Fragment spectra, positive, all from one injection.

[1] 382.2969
Masse 60.0814, Int. 22 C3H10N+; Masse 69.0702, Int. 67 C5H9+; Masse 81.0701, Int. 32 C6H9+; Masse 85.0285, Int. 85 C4H5O2+; Masse 87.0450, Int. 17 C4H7O2+; Masse 93.0708, Int. 14 C7H9+; Masse 95.0854, Int. 26 C7H11+; Masse 107.0866, Int. 14 C8H11+; Masse 109.1013, Int. 40 C8H13+; Masse 123.1171, Int. 35 C9H15+; Masse 133.1015, Int. 19 C10H13+; Masse 145.1015, Int. 19 C11H13+; Masse 147.1187, Int. 16; Masse 157.1034, Int. 26; Masse 159.1190, Int. 17; Masse 365.2093, Int. 44; Masse 365.3215, Int. 25; Masse 382.2955, Int. 100 C22H40NO4+ precursor
Interpretation: Ion formula probably C22H40NO4+. A better scan would help confirm this. Retention 283 s.

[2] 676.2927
Masse 58.0656, Int. 67 C3H8N+; Masse 70.0654, Int. 100 C4H8N+; Masse 86.0964, Int. 20 C5H12N+; Masse 110.0601, Int. 14 C6H8NO+; Masse 156.0656, Int. 21 C7H10NO3+; Masse 157.0971, Int. 30 C7H13N2O2+; Masse 159.0785, Int. 26 C9H9N3+•; Masse 167.0816, Int. 15 C8H11N2O2+; Masse 177.0872, Int. 16; Masse 185.0924, Int. 43 C8H13N2O3+; Masse 189.0872, Int. 13; Masse 213.1236, Int. 17 C10H17N2O3+; Masse 216.1019, Int. 14 C13H14NO2+; Masse 231.1338, Int. 38 C10H19N2O4+; Masse 268.1330, Int. 14 C17H18NO2+; Masse 299.1260, Int. 14; Masse 361.1718, Int. 81; Masse 362.1743, Int. 16
Interpretation: Ion C30H42N7O11+, likely [M+H]+ of C30H41N7O11; structure open. Class: Polypeptides. Retention 115 s.

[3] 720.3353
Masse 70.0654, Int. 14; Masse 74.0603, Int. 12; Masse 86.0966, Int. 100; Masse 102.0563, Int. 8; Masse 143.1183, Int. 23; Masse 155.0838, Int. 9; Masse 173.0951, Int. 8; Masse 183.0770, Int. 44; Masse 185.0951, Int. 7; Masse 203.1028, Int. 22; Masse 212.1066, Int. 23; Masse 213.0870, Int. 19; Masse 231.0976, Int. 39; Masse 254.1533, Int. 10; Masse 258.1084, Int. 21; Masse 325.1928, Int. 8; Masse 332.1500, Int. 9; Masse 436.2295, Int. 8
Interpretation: Low-mass fragments fit 143.1183 C7H15N2O+, 86.0966 C5H12N+, 74.0603 C3H8NO+, 70.0654 C4H8N+. Often a marker: 86.0966 (leucine or isoleucine immonium); isomers are possible. Retention 100 s.

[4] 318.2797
Masse 58.0656, Int. 17 C3H8N+; Masse 81.0700, Int. 7 C6H9+; Masse 91.0542, Int. 53 C7H7+; Masse 95.0855, Int. 9 C7H11+; Masse 107.0856, Int. 9 C8H11+; Masse 109.1013, Int. 10 C8H13+; Masse 123.1170, Int. 8 C9H15+ loss of C12H21NO; Masse 131.0858, Int. 9 C10H11+ loss of C11H25NO; Masse 133.1014, Int. 14 C10H13+ loss of C11H23NO; Masse 147.1171, Int. 8 C11H15+ loss of C10H21NO; Masse 159.1170, Int. 8 C12H15+ loss of C9H21NO; Masse 211.1483, Int. 8; Masse 226.2166, Int. 23 C14H28NO+ loss of C7H8; Masse 253.1951, Int. 9; Masse 254.1986, Int. 8; Masse 273.2253, Int. 8; Masse 301.2147, Int. 8; Masse 318.2787, Int. 100 C21H36NO+ precursor
Interpretation: Ion C21H36NO+, likely [M]+ of C21H36NO; structure open. Class: Benzene and substituted derivatives. Retention 240 s.
Possible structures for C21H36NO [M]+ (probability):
  17% CC(=O)CCCCCCCCCC[N+](C)(C)Cc1ccccc1 (in silico)
  83% other

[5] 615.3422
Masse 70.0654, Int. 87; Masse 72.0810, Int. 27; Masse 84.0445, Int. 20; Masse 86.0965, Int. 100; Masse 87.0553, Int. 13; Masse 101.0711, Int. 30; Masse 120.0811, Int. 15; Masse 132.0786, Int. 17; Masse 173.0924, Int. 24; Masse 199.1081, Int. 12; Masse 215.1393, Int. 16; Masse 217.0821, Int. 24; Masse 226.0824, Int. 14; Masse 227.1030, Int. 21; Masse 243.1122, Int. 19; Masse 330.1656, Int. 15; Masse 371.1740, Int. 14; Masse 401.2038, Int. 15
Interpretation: Low-mass fragments fit 120.0811 C8H10N+, 101.0711 C4H9N2O+, 87.0553 C3H7N2O+, 86.0965 C5H12N+, 84.0445 C4H6NO+, 72.0810 C4H10N+, 70.0654 C4H8N+. Often a marker: 86.0965 (leucine or isoleucine immonium), 84.0445 (glutamate or glutamine fragment), 70.0654 (proline immonium); isomers are possible. Retention 136 s.

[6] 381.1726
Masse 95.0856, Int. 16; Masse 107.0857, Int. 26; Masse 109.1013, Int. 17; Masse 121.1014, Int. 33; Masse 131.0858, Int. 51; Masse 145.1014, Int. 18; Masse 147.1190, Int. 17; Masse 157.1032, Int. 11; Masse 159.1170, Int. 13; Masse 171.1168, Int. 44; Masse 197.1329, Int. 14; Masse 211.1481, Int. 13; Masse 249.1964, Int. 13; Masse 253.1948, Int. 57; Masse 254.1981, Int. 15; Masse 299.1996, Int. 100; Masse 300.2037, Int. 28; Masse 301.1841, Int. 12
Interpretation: Low-mass fragments fit 171.1168 C13H15+, 159.1170 C12H15+, 145.1014 C11H13+, 131.0858 C10H11+, 121.1014 C9H13+, 109.1013 C8H13+, 107.0857 C8H11+, 95.0856 C7H11+. Retention 218 s.

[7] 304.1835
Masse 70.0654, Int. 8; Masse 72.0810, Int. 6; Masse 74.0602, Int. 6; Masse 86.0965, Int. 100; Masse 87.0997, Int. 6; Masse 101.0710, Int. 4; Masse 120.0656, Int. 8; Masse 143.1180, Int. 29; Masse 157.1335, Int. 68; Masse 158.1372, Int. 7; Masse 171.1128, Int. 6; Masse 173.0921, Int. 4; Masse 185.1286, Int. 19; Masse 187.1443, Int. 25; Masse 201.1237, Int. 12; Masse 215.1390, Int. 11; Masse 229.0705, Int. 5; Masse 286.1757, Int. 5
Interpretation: Low-mass fragments fit 120.0656 C4H10NO3+, 86.0965 C5H12N+, 74.0602 C3H8NO+, 72.0810 C4H10N+, 70.0654 C4H8N+. Often a marker: 86.0965 (leucine or isoleucine immonium); isomers are possible. Retention 36 s.

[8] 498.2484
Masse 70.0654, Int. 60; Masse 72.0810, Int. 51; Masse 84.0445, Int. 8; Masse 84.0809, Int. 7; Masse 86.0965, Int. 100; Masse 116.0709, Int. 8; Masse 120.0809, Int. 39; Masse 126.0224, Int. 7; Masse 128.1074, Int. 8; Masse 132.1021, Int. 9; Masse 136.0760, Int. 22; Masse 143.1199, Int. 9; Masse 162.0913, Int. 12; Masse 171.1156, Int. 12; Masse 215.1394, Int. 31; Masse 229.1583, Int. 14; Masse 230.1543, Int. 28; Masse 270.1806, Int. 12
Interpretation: Low-mass fragments fit 120.0809 C8H10N+, 116.0709 C5H10NO2+, 86.0965 C5H12N+, 84.0809 C5H10N+, 84.0445 C4H6NO+, 72.0810 C4H10N+, 70.0654 C4H8N+. Often a marker: 120.0809 (phenylalanine immonium), 86.0965 (leucine or isoleucine immonium), 70.0654 (proline immonium); isomers are possible. Retention 164 s.

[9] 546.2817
Masse 70.0654, Int. 50 C4H8N+; Masse 72.0810, Int. 21 C4H10N+; Masse 84.0444, Int. 11 C4H6NO+; Masse 86.0965, Int. 100 C5H12N+; Masse 102.0550, Int. 22 C4H8NO2+; Masse 110.0714, Int. 7 C5H8N3+; Masse 120.0808, Int. 19 C8H10N+; Masse 132.1021, Int. 26 C6H14NO2+; Masse 136.0759, Int. 9 C8H10NO+; Masse 143.1180, Int. 74 C7H15N2O+; Masse 155.0815, Int. 9 C7H11N2O2+; Masse 171.1128, Int. 42 C8H15N2O2+; Masse 187.1079, Int. 11 C8H15N2O3+; Masse 187.1442, Int. 7 C9H19N2O2+; Masse 201.1237, Int. 17 C9H17N2O3+; Masse 215.1392, Int. 12 C10H19N2O3+; Masse 229.1543, Int. 7 C11H21N2O3+; Masse 245.0762, Int. 7 C9H13N2O6+
Interpretation: Ion C23H40N5O10+, likely [M+H]+ of C23H39N5O10; structure open. Retention 141 s.

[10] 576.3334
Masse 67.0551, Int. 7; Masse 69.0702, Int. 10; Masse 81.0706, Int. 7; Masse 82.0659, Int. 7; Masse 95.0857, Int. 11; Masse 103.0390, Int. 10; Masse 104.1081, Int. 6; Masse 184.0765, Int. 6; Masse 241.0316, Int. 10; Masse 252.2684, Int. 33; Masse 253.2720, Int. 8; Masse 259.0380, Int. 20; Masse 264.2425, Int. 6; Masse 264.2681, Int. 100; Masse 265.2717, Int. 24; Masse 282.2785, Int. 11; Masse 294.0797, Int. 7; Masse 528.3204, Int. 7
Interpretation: Low-mass fragments fit 104.1081 C5H14NO+, 103.0390 C4H7O3+, 95.0857 C7H11+, 82.0659 C5H8N+, 81.0706 C6H9+, 69.0702 C5H9+, 67.0551 C5H7+. Retention 292 s.

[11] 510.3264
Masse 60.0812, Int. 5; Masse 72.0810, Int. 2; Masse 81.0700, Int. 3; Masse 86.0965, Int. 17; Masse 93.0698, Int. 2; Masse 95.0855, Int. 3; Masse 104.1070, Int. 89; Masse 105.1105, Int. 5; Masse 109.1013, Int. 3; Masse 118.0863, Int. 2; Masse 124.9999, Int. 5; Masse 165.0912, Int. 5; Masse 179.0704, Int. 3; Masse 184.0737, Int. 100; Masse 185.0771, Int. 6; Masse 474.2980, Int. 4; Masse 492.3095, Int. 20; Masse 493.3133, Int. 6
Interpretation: Low-mass fragments fit 104.1070 C5H14NO+, 86.0965 C5H12N+, 60.0812 C3H10N+. Often a marker: 104.1070 (choline); isomers are possible. Retention 248 s.

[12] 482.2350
Masse 74.0602, Int. 13 C3H8NO+; Masse 86.0965, Int. 71 C5H12N+; Masse 102.0550, Int. 26 C4H8NO2+; Masse 116.0720, Int. 11; Masse 120.0659, Int. 15 C4H10NO3+; Masse 120.0809, Int. 18 C8H10N+; Masse 128.1070, Int. 16 C7H14NO+; Masse 136.0775, Int. 19; Masse 173.1286, Int. 100 C8H17N2O2+; Masse 197.1315, Int. 21 C15H17+; Masse 201.1238, Int. 46 C9H17N2O3+; Masse 215.1391, Int. 84 C10H19N2O3+; Masse 216.1457, Int. 11; Masse 225.1266, Int. 12 C16H17O+; Masse 243.1336, Int. 32 C11H19N2O4+; Masse 251.1368, Int. 24; Masse 253.1528, Int. 17; Masse 299.1596, Int. 19 C14H23N2O5+ loss of C5H13NO6
Interpretation: Ion formula probably C19H36N3O11+. Retention 53 s.

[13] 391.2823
Masse 57.0703, Int. 12 C4H9+; Masse 71.0858, Int. 16 C5H11+; Masse 81.0700, Int. 6 C6H9+; Masse 95.0854, Int. 6 C7H11+; Masse 145.1013, Int. 12 C11H13+; Masse 147.1170, Int. 6 C11H15+; Masse 149.0234, Int. 100 C8H5O3+; Masse 149.1325, Int. 7 C11H17+; Masse 150.0268, Int. 10; Masse 159.1169, Int. 6 C12H15+; Masse 167.0340, Int. 11 C8H7O4+; Masse 215.1794, Int. 6 C16H23+ loss of C8H16O4; Masse 309.2569, Int. 17 C23H33+ loss of CH6O4; Masse 337.2520, Int. 6 C24H33O+ loss of 3 H2O; Masse 355.2629, Int. 24 C24H35O2+ loss of 2 H2O; Masse 356.2663, Int. 8; Masse 357.2787, Int. 19; Masse 373.2738, Int. 10 C24H37O3+ loss of H2O
Interpretation: Composition C24H39O4+; not identified further. A better scan would help confirm this. Retention 302 s.

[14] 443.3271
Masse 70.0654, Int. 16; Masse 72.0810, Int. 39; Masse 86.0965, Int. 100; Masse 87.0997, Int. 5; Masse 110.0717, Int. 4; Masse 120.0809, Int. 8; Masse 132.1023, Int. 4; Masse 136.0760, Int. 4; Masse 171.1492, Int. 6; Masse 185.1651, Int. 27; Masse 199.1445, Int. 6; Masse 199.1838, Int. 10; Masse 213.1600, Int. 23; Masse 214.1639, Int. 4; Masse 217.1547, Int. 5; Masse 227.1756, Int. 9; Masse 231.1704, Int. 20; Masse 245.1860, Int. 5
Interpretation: Candidate ion formulas, none certain: C27H43N2O3+ 0.31. Low-mass fragments fit 120.0809 C8H10N+, 86.0965 C5H12N+, 72.0810 C4H10N+, 70.0654 C4H8N+. Often a marker: 86.0965 (leucine or isoleucine immonium), 70.0654 (proline immonium); isomers are possible. Retention 161 s.

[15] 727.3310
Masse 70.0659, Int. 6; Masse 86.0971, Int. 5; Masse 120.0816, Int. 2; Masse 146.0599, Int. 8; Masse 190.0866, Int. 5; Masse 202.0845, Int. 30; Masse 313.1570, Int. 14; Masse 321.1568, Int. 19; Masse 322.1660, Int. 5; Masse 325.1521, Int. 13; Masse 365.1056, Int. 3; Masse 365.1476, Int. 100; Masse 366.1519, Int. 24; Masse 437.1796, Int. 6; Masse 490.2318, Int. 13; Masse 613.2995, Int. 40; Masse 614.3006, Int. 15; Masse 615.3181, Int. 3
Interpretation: Low-mass fragments fit 86.0971 C5H12N+, 70.0659 C4H8N+. Retention 252 s.

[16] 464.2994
Masse 76.0395, Int. 33 C2H6NO2+; Masse 81.0700, Int. 35 C6H9+; Masse 86.0965, Int. 34 C5H12N+; Masse 95.0855, Int. 48 C7H11+; Masse 107.0856, Int. 40 C8H11+; Masse 109.1013, Int. 36 C8H13+; Masse 126.0221, Int. 100; Masse 133.1013, Int. 28 C10H13+; Masse 135.1186, Int. 30; Masse 145.1013, Int. 35 C11H13+; Masse 147.1171, Int. 40 C11H15+; Masse 159.1170, Int. 42 C12H15+; Masse 161.1327, Int. 35 C12H17+; Masse 201.1643, Int. 39 C15H21+; Masse 215.1803, Int. 30 C16H23+; Masse 335.2373, Int. 52 C24H31O+ loss of C2H11NO5; Masse 353.2474, Int. 60 C24H33O2+ loss of C2H9NO4; Masse 371.2586, Int. 34 C24H35O3+ loss of C2H7NO3
Interpretation: Ion C26H42NO6+, likely [M+H]+ of C26H41NO6; structure open. Class: Steroids and steroid derivatives. A better scan would help confirm this. Retention 221 s.
Possible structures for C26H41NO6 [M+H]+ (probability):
  10% CC(CCC(=O)NCC(=O)O)C1CCC2C3C(O)CC4CC(O)CCC4(C)C3CC(=O)C12C (in silico)
  90% other

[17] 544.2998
Masse 70.0654, Int. 51 C4H8N+; Masse 72.0810, Int. 32 C4H10N+; Masse 84.0444, Int. 10 C4H6NO+; Masse 86.0964, Int. 100 C5H12N+; Masse 102.0549, Int. 12 C4H8NO2+; Masse 110.0713, Int. 15 C5H8N3+; Masse 120.0810, Int. 10 C8H10N+; Masse 136.0760, Int. 12 C8H10NO+; Masse 143.1181, Int. 11 C7H15N2O+; Masse 152.0818, Int. 13 C7H10N3O+; Masse 171.1130, Int. 11 C8H15N2O2+; Masse 173.1288, Int. 9 C8H17N2O2+; Masse 187.0719, Int. 10 C7H11N2O4+; Masse 187.1105, Int. 18 C11H13N3+•; Masse 201.1237, Int. 16 C9H17N2O3+; Masse 203.0848, Int. 11 C16H11+; Masse 215.1388, Int. 30 C10H19N2O3+; Masse 300.1595, Int. 10
Interpretation: Ion formula probably C24H42N5O9+. Retention 125 s.

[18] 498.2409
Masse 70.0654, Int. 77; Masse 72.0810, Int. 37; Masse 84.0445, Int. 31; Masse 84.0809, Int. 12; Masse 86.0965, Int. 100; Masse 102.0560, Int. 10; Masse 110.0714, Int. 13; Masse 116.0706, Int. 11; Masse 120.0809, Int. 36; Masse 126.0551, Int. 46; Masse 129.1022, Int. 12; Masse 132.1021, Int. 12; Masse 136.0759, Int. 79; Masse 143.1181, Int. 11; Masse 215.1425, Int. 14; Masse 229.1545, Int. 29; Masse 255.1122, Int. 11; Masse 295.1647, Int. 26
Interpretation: Low-mass fragments fit 120.0809 C8H10N+, 116.0706 C5H10NO2+, 102.0560 C4H8NO2+, 86.0965 C5H12N+, 84.0809 C5H10N+, 84.0445 C4H6NO+, 72.0810 C4H10N+, 70.0654 C4H8N+. Often a marker: 120.0809 (phenylalanine immonium), 86.0965 (leucine or isoleucine immonium), 84.0445 (glutamate or glutamine fragment); isomers are possible. Retention 150 s.

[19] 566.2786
Masse 70.0654, Int. 44 C4H8N+; Masse 72.0810, Int. 61 C4H10N+; Masse 74.0602, Int. 9 C3H8NO+; Masse 84.0444, Int. 11 C4H6NO+; Masse 84.0809, Int. 11 C5H10N+; Masse 86.0965, Int. 100 C5H12N+; Masse 102.0551, Int. 10 C4H8NO2+; Masse 110.0715, Int. 17 C5H8N3+; Masse 120.0809, Int. 42 C8H10N+; Masse 136.0759, Int. 41 C8H10NO+; Masse 143.1179, Int. 15 C7H15N2O+; Masse 159.0786, Int. 11 C9H12NaO+; Masse 171.1135, Int. 12; Masse 187.0721, Int. 8; Masse 233.1644, Int. 17 C14H21N2O+; Masse 251.1021, Int. 14; Masse 286.1385, Int. 15; Masse 295.0435, Int. 9
Interpretation: Ion formula probably C24H41N5NaO9+. This ion alone may not settle the call. Retention 125 s.

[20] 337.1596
Masse 70.0654, Int. 36 C4H8N+; Masse 72.0446, Int. 21 C3H6NO+; Masse 72.0810, Int. 95 C4H10N+; Masse 81.0336, Int. 67 C5H5O+; Masse 85.0285, Int. 21 C4H5O2+; Masse 86.0965, Int. 66 C5H12N+; Masse 118.0863, Int. 98 C5H12NO2+; Masse 129.1024, Int. 79 C6H13N2O+; Masse 143.1181, Int. 21 C7H15N2O+ loss of C6H10O7; Masse 159.0764, Int. 23 C6H11N2O3+ loss of C7H14O5; Masse 166.0533, Int. 46 C11H6N2+•; Masse 171.1128, Int. 51 C8H15N2O2+ loss of C5H10O6; Masse 175.1103, Int. 67; Masse 207.1132, Int. 25 C11H15N2O2+ loss of C2H10O6; Masse 217.1183, Int. 100 C9H17N2O4+ loss of C4H8O4; Masse 237.0870, Int. 32 C11H13N2O4+ loss of C2H12O4; Masse 253.1180, Int. 66 C12H17N2O4+ loss of CH8O4; Masse 273.0865, Int. 24
Interpretation: Ion C13H25N2O8+, likely [M+H]+ of C13H24N2O8; structure open. Class: Carboxylic acids and derivatives. Retention 31 s.

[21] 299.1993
Masse 60.0449, Int. 16; Masse 81.0702, Int. 16 C6H9+; Masse 95.0855, Int. 16 C7H11+; Masse 107.0857, Int. 19 C8H11+ loss of C12H16O2; Masse 109.1014, Int. 29 C8H13+ loss of C12H14O2; Masse 121.1014, Int. 16 C9H13+ loss of C11H14O2; Masse 123.1170, Int. 21 C9H15+ loss of C11H12O2; Masse 124.0761, Int. 17; Masse 131.0858, Int. 16 C10H11+ loss of C10H16O2; Masse 133.1013, Int. 29 C10H13+ loss of C10H14O2; Masse 143.0858, Int. 15 C11H11+ loss of C9H16O2; Masse 147.1171, Int. 45 C11H15+ loss of C9H12O2; Masse 173.1330, Int. 19 C13H17+ loss of C7H10O2; Masse 180.1021, Int. 100; Masse 193.1232, Int. 19 C12H17O2+ loss of C8H10; Masse 199.1487, Int. 17 C15H19+ loss of C5H8O2; Masse 255.2106, Int. 52 C19H27+ loss of CO2; Masse 283.1736, Int. 18
Interpretation: Composition C20H27O2+; not identified further. Retention 256 s.
Possible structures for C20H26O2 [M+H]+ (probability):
  10% CC(C=CC1=CCC2CC1C2(C)C)=CC=CC(C)=CC(=O)O
  8% 3,4-didehydroretinoic acid, CC(C=CC1=C(C)C=CCC1(C)C)=CC=CC(C)=CC(=O)O
  82% other

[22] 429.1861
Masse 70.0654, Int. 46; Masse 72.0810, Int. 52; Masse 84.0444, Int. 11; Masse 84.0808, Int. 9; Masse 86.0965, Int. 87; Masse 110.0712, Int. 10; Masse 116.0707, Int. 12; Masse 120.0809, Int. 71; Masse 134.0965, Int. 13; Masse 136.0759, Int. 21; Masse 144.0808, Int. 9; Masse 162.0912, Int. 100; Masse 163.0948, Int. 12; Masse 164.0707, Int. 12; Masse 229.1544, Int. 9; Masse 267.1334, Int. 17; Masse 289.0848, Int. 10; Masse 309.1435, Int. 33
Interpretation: Losses from the precursor: C6H10O5 to 267.1334. Low-mass fragments fit 144.0808 C10H10N+, 134.0965 C9H12N+, 120.0809 C8H10N+, 116.0707 C5H10NO2+, 86.0965 C5H12N+, 84.0808 C5H10N+, 84.0444 C4H6NO+, 72.0810 C4H10N+, 70.0654 C4H8N+. Often a marker: 120.0809 (phenylalanine immonium), 86.0965 (leucine or isoleucine immonium), 70.0654 (proline immonium); isomers are possible. Retention 118 s.

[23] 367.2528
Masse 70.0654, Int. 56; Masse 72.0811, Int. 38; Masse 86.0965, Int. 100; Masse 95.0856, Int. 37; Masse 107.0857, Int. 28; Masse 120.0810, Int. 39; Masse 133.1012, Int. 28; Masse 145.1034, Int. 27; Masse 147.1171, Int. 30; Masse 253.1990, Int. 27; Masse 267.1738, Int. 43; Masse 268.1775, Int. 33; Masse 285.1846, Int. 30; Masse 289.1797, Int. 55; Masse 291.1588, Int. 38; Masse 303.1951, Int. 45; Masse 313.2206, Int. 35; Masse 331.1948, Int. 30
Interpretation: Losses from the precursor: 3 H2O to 313.2206. Low-mass fragments fit 147.1171 C11H15+, 133.1012 C10H13+, 120.0810 C8H10N+, 107.0857 C8H11+, 95.0856 C7H11+, 86.0965 C5H12N+, 72.0811 C4H10N+, 70.0654 C4H8N+. Often a marker: 120.0810 (phenylalanine immonium), 86.0965 (leucine or isoleucine immonium), 70.0654 (proline immonium); isomers are possible. Retention 171 s.

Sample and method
Organism: Mus musculus
MS platform: Q-Exactive
Preparation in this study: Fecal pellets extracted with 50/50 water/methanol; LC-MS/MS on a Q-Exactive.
Treatment: room air control
Cage: 3
Dose: 8 weeks
Medium: high-fat diet
Latitude and longitude as deposited: 32.84 N, 117.26 W
Time: collection 11
Material: feces
Genotype: LDLR knockout
Setting: On counter
Extract: 50/50 water/methanol
Study: Mouse Fecal Metabolites
Keywords: Mouse, Fecal, Feces
